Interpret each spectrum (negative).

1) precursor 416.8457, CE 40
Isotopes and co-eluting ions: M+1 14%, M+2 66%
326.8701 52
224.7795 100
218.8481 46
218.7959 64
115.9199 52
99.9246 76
Likely inorganic or metal-containing ion. RT 229 s.

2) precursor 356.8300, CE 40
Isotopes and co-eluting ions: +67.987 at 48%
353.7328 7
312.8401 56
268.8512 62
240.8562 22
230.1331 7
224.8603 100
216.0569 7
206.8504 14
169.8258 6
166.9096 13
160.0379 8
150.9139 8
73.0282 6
Likely inorganic or metal-containing ion. RT 230 s.

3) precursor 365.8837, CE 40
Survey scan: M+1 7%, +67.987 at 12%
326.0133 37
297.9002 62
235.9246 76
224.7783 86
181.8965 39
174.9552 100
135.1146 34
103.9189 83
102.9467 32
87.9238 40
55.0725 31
Likely inorganic or metal-containing ion. RT 230 s.

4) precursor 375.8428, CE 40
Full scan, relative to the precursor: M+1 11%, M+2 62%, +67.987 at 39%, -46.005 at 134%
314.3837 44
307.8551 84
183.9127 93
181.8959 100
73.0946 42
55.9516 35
Likely inorganic or metal-containing ion. RT 230 s.

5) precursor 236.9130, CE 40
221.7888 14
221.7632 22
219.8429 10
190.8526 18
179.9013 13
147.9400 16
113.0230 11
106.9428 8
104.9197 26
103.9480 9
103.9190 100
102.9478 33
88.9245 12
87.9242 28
Likely inorganic or metal-containing ion. The spectrum may be mixed. RT 230 s.

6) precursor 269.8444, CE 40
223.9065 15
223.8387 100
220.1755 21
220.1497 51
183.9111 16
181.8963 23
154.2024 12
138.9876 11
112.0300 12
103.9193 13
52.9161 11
Likely inorganic or metal-containing ion. The spectrum may be mixed. RT 230 s.

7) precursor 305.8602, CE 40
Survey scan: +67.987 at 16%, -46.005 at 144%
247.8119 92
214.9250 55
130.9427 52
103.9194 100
Likely inorganic or metal-containing ion. RT 230 s.

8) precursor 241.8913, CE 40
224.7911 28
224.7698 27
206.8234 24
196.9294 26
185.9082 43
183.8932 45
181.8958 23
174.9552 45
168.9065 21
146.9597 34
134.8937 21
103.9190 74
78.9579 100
Likely inorganic or metal-containing ion. The spectrum may be mixed. RT 230 s.

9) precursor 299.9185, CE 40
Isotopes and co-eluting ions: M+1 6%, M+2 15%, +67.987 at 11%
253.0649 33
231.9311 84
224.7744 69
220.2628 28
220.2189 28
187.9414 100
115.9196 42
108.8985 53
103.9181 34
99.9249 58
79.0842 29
Likely inorganic or metal-containing ion. RT 230 s.

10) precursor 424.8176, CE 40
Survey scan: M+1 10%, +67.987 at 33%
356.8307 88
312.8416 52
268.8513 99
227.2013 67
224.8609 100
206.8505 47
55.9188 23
Likely inorganic or metal-containing ion. RT 231 s.

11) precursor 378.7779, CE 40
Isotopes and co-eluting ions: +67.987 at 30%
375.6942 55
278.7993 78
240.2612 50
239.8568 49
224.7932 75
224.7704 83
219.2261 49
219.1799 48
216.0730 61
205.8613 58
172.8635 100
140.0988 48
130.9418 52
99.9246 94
Likely inorganic or metal-containing ion. RT 231 s.

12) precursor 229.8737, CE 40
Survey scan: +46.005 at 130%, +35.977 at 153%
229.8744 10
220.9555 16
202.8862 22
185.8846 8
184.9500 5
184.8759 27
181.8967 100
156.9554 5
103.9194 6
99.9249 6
Likely inorganic or metal-containing ion. RT 231 s.

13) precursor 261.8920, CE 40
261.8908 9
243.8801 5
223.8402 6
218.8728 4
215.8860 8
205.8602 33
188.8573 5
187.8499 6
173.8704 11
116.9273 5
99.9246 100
Likely inorganic or metal-containing ion. The spectrum may be mixed. RT 231 s.

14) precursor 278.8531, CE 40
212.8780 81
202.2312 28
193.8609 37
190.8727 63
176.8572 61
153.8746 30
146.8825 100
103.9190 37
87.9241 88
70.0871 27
Likely inorganic or metal-containing ion. The spectrum may be mixed. RT 231 s.

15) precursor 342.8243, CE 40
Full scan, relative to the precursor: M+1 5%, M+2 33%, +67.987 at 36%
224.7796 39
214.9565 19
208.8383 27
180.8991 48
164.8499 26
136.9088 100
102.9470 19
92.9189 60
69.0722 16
Likely inorganic or metal-containing ion. RT 232 s.

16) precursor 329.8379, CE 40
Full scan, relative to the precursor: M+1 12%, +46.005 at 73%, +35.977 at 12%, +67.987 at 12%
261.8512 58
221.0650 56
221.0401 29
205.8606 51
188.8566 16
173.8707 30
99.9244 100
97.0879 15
Likely inorganic or metal-containing ion. RT 232 s.

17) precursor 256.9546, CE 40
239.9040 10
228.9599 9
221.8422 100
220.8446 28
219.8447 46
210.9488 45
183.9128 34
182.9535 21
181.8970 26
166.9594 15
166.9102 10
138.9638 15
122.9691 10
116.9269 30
Likely inorganic or metal-containing ion. RT 232 s.

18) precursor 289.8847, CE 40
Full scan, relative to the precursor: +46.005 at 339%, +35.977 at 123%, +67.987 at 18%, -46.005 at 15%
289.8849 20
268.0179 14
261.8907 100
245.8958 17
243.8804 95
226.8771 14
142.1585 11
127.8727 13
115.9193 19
Likely inorganic or metal-containing ion. RT 232 s.

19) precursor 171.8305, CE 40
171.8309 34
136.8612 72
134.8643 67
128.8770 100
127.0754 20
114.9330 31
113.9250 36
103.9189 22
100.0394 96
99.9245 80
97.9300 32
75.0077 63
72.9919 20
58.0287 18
Likely inorganic or metal-containing ion. The spectrum may be mixed. RT 232 s.

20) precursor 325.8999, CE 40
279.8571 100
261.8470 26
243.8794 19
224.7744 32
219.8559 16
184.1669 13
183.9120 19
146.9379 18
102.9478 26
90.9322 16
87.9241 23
Likely inorganic or metal-containing ion. The spectrum may be mixed. RT 233 s.

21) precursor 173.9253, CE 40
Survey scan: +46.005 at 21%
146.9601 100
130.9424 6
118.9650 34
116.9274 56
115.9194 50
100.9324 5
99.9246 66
Likely inorganic or metal-containing ion. RT 233 s.

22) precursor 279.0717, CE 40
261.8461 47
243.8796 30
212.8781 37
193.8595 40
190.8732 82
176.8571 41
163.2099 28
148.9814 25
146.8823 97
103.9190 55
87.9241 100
Likely inorganic or metal-containing ion. The spectrum may be mixed. RT 233 s.

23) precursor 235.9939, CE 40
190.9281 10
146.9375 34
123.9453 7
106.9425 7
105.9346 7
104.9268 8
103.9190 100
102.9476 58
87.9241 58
Likely inorganic or metal-containing ion. The spectrum may be mixed. RT 233 s.

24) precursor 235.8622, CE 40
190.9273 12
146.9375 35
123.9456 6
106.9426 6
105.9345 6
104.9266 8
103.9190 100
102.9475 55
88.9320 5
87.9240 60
Likely inorganic or metal-containing ion. The spectrum may be mixed. RT 233 s.

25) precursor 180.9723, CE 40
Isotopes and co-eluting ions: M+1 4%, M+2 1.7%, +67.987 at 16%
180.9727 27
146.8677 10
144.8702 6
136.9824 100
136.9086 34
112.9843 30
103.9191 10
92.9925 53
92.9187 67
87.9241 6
Likely inorganic or metal-containing ion. RT 233 s.

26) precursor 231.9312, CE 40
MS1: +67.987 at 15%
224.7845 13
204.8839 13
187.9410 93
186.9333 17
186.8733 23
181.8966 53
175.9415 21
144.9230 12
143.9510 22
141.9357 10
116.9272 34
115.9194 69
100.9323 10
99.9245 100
Likely inorganic or metal-containing ion. RT 233 s.

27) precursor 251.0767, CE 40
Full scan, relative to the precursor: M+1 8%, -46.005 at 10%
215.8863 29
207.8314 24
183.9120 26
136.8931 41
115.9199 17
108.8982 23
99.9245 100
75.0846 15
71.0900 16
Likely inorganic or metal-containing ion. RT 233 s.

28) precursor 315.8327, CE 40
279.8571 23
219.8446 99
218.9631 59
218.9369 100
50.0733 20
Likely inorganic or metal-containing ion. RT 234 s.

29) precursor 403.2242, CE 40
403.2294 18
267.2316 100 C17H31O2-
224.7753 36
218.9377 18
218.9240 16
162.8849 15
152.9948 28 C3H6O5P-
143.8700 19
134.0466 22
78.9580 60 O3P-
Tentative composition C20H36O6P-. This scan alone may not settle the call. The spectrum may be mixed. RT 234 s.
Ranked candidates for C20H37O6P [M-H]-: CCCCCCC1CC1CCCCCCCC(=O)OCC1COP(=O)(O)O1 0.37; none of these 0.63

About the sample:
Species: Edwardsiella tarda
Instrument: Agilent 6470A
Run details: treatment: exogenous L-arginine; time: 5 h; strain: ATCC 15947; material: Bacterial cells; medium: M9 minimal medium; chromatography: Normal phase; Agilent ZORBAX Eclipse Plus C18 (100 x 2.1 mm, 3.5 µm)
Project: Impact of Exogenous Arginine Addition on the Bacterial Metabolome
